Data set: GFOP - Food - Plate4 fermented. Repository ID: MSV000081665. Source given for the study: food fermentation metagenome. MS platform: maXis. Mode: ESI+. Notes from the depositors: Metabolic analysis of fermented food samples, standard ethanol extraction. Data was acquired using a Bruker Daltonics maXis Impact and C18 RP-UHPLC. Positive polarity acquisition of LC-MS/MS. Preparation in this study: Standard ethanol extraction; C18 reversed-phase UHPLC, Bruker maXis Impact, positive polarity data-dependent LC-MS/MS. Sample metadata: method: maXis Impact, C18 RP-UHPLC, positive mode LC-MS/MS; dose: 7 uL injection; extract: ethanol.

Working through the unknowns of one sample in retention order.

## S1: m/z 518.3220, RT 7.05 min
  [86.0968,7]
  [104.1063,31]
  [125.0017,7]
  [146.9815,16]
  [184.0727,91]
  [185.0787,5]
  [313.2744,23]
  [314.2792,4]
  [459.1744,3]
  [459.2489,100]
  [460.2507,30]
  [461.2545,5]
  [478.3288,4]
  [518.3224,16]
The ion is C24H50NNaO7P+. Likely class: Glycerophospholipids. Confidence 1.00.
Annotated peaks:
m/z 518.3224 precursor
m/z 313.2744 C22H35N+•
m/z 146.9815 C2H5NaO4P+
m/z 104.1063 C5H14NO+
m/z 86.0968 C5H12N+

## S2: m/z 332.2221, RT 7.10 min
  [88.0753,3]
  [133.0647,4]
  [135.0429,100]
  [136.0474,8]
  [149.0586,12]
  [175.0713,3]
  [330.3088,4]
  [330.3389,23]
Ion formula probably C20H30NO3+. Confidence 0.86.
Annotated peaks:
m/z 149.0586 C9H9O2+
m/z 135.0429 C8H7O2+

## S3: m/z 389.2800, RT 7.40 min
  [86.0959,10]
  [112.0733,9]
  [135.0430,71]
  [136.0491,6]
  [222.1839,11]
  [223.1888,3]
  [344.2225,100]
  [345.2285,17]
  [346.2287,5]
C23H37N2O3+; most likely C23H33NO3 as [M+NH4]+. No structure assigned.

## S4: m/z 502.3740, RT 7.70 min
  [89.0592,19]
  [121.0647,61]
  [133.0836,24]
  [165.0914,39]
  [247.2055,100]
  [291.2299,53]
[M+NH4]+ of C27H48O7; a weak lead is CCCCCCCCCc1ccc(OCCOCCOCCOCCOCCOCCO)cc1 or something close to it. Confidence 0.51.
Annotated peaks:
m/z 247.2055 C17H27O+
m/z 165.0914 C10H13O2+
m/z 121.0647 C8H9O+
Chance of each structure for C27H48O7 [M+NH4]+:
CCCCCCCCCc1ccc(OCCOCCOCCOCCOCCOCCO)cc1 0.37
CCCCCCC(C)(C)c1ccc(OCCOCCOCCOCCOCCOCCO)cc1 0.29
CCC(C)CCC(CC)c1ccc(OCCOCCOCCOCCOCCOCCO)cc1 0.04
none of these 0.30

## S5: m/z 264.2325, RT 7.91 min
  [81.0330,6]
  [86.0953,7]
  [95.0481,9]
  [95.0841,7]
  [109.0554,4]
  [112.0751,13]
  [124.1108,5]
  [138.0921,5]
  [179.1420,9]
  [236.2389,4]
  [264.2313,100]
A weak lead: FA 12:2 amide of piperidine, C17H29NO, [M+H]+. A better scan would help confirm this. Confidence 0.69.
Annotated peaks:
m/z 264.2313 precursor
m/z 179.1420 C12H19O+ (loss of C5H11N)
m/z 124.1108 C8H14N+
m/z 112.0751 C6H10NO+
m/z 95.0481 C6H7O+
m/z 86.0953 C5H12N+
m/z 81.0330 C5H5O+

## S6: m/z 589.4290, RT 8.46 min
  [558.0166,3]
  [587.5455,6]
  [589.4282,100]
The ion is C30H62NaO9+. This ion alone may not settle the call.

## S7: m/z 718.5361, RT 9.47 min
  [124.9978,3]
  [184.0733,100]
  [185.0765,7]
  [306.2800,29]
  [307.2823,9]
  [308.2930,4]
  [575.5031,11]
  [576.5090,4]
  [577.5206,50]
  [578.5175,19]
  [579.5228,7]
The ion is C39H77NO8P+. Likely class: Glycerophospholipids. A better scan would help confirm this. Confidence 0.94.
Annotated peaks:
m/z 575.5031 C37H67O4+
m/z 184.0733 C5H15NO4P+

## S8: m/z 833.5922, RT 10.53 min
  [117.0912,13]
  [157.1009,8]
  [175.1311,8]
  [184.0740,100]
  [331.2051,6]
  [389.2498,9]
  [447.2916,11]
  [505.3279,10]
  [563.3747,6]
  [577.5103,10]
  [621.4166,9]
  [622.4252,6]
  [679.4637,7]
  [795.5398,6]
Low-mass fragments fit 157.1009 C12H13+, 117.0912 C6H13O2+.

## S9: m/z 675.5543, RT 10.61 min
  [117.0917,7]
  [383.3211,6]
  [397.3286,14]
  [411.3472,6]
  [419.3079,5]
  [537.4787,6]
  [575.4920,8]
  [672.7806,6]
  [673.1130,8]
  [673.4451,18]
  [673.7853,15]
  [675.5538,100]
Ion formula probably C40H76NaO6+.
